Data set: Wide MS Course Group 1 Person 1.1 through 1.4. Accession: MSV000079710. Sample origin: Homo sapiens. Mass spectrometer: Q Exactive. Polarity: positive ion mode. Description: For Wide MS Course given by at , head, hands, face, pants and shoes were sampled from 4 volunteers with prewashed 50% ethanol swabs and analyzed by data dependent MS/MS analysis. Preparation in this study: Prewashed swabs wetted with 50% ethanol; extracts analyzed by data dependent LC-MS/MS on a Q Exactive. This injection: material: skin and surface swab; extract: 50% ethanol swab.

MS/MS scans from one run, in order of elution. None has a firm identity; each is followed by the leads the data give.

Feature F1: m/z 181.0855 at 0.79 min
95.050 35 C6H7O+
99.044 28 C5H7O2+
113.964 100
123.044 44 C7H7O2+
131.974 47
135.080 26 C9H11O+
136.076 40
159.969 26
163.075 27 C10H11O2+
181.087 30 precursor
Identity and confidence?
Best ion formula, uncertain: C10H13O3+. (p = 0.67)

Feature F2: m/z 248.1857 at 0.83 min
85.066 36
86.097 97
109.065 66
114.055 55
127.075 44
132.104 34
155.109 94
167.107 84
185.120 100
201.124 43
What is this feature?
Best ion formula, uncertain: C12H26NO4+.

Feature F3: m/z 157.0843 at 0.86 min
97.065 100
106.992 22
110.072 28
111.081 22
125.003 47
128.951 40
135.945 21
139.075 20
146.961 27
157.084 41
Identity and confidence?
By mass alone: 110.072 C5H8N3+. Possible markers: 110.072 (histidine immonium). No confident formula. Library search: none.

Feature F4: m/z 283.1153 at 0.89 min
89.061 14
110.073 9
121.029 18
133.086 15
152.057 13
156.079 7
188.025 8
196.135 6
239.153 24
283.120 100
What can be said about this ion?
By mass alone: 133.086 C6H13O3+. Possible markers: 133.086 (polyethylene glycol unit). No confident formula. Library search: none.

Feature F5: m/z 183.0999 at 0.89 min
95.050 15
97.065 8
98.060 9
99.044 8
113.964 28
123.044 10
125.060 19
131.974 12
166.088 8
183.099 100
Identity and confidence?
By mass alone: 125.060 C7H9O2+, 123.044 C7H7O2+. No confident formula. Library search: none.

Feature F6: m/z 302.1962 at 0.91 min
84.081 8 C5H10N+
86.097 20 C5H12N+
102.092 100 C5H12NO+
123.044 10 C7H7O2+
123.117 28 C9H15+
137.060 18 C8H9O2+
151.039 26 C8H7O3+
159.113 22
187.108 9
302.196 76 precursor
Best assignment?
[M+H]+ of C15H27NO5; best candidate, uncertain: CC1(C)CC(OC(=O)CCC(=O)O)CC(C)(C)N1CCO. (p = 0.68).
Possible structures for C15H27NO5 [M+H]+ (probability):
- CC1(C)CC(OC(=O)CCC(=O)O)CC(C)(C)N1CCO, p=68%
- other, p=32%

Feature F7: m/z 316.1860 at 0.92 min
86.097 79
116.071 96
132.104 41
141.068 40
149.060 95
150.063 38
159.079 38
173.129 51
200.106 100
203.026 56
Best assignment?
By mass alone: 173.129 C8H17N2O2+, 116.071 C5H10NO2+, 86.097 C5H12N+. Possible markers: 86.097 (leucine or isoleucine immonium). No confident formula. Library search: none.

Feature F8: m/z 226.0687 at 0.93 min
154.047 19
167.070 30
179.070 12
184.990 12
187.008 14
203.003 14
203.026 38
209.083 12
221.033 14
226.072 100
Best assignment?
No confident formula. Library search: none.
